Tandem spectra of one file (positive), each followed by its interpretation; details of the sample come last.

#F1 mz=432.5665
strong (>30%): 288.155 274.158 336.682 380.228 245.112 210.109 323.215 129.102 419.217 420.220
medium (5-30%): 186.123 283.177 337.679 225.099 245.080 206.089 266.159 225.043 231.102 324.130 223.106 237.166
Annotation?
Formula: undetermined. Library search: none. It comes off at 3.0 min.

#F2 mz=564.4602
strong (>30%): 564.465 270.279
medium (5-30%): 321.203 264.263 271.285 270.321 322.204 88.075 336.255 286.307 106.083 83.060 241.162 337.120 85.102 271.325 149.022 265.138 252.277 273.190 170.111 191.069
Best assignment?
Small ions: 88.075 C4H10NO+, 85.102 C6H13+, 83.060 C4H7N2+. Formula: undetermined. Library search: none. It comes off at 8.1 min.

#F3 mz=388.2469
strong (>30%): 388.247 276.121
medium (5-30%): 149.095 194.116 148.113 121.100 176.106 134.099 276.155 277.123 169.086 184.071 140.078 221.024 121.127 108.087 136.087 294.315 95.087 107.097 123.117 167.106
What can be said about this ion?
Small ions: 148.113 C10H14N+, 136.087 C7H10N3+, 123.117 C9H15+. Formula: undetermined. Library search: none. It comes off at 8.2 min.

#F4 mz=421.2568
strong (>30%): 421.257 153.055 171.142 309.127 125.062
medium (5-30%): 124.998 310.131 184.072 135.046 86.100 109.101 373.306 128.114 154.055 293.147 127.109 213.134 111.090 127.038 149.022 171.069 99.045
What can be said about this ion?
Small ions: 109.101 C8H13+, 99.045 C5H7O2+. Formula: undetermined. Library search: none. It comes off at 8.7 min.

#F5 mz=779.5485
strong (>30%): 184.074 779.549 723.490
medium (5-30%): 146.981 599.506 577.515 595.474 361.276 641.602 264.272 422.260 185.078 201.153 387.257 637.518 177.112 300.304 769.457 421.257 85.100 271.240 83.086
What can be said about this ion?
Losses from the precursor: C4H8 to 723.490. Small ions: 83.086 C6H11+. Formula: undetermined. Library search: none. It comes off at 8.8 min.

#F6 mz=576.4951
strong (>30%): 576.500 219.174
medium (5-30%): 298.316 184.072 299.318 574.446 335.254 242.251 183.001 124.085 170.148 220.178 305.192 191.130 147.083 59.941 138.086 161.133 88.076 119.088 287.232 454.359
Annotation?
Small ions: 161.133 C12H17+, 88.076 C4H10NO+. Formula: undetermined. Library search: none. It comes off at 8.9 min.

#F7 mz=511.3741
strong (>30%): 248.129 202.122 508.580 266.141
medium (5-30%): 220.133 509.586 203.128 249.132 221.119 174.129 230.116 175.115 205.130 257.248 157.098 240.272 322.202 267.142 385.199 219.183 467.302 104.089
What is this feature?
Small ions: 174.129 C12H16N+. Formula: undetermined. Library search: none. It comes off at 9.1 min.

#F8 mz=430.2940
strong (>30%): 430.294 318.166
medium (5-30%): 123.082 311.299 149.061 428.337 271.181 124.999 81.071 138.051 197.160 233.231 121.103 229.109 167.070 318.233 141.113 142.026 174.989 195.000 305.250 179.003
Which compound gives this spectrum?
Small ions: 141.113 C6H13N4+, 81.071 C6H9+. Formula: undetermined. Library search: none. It comes off at 9.1 min.

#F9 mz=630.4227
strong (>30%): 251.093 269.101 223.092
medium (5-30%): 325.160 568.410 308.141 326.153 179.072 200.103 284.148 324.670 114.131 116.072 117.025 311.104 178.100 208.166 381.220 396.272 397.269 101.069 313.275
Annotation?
Formula: undetermined. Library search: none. It comes off at 9.5 min.

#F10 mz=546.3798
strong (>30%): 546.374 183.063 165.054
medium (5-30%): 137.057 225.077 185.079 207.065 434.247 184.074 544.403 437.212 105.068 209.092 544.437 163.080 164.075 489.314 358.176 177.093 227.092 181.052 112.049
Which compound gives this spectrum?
Formula: undetermined. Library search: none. It comes off at 9.7 min.

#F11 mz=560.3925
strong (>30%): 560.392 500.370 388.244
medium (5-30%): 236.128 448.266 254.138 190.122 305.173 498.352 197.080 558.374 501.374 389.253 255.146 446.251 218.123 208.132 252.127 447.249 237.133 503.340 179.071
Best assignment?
C31H55NNaO6+; most likely C31H55NO6 as [M+Na]+. No structure assigned. It comes off at 9.9 min.
Assigned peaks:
  560.392 C31H55NNaO6+ (precursor)
  500.370 C29H51NNaO4+ (loss of C2H4O2)
  448.266 C23H39NNaO6+ (loss of C8H16)
  446.251 C23H37NNaO6+ (loss of C8H18)
  389.253 C21H36NNaO4+•
  305.173 C16H26NaO4+
  236.128 C13H18NO3+
  208.132 C10H19NNaO2+
  179.071 C10H11O3+

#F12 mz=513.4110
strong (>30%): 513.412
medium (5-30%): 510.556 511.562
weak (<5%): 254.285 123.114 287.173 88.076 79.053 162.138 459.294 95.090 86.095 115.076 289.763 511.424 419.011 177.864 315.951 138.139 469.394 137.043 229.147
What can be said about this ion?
Small ions: 115.076 C6H11O2+, 88.076 C4H10NO+. Formula: undetermined. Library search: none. It comes off at 10.3 min.

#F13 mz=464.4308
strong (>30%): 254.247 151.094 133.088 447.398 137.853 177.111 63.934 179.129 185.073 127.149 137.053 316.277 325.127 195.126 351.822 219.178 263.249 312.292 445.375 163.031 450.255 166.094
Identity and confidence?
Ion formula probably C26H58NO5+. Some main peaks are unassigned, so the spectrum may be mixed. It comes off at 10.3 min.

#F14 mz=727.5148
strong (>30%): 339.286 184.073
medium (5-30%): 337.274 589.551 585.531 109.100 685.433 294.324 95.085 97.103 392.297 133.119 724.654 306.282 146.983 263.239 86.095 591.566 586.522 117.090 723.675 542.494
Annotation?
Small ions: 95.085 C7H11+. Formula: undetermined. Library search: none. It comes off at 10.5 min.

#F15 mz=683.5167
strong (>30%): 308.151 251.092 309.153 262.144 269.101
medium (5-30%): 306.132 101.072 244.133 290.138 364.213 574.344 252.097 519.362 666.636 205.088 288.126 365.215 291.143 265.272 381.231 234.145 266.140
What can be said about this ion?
Small ions: 101.072 C4H9N2O+. Formula: undetermined. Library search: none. It comes off at 10.6 min.

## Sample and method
Sample origin: Homo sapiens sputum microbiota
Mass spectrometer: maXis
Study design: Co-cultures of cystic fibrosis sputum samples with fermented food samples were grown in the WinCF system. Designs include fermented foods alone, sputum alone, sputum with food, and fermented foods at varying pH.
Treatment: sputum alone (no food)
Material: cystic fibrosis sputum
Project: CF Sputum vs. Food
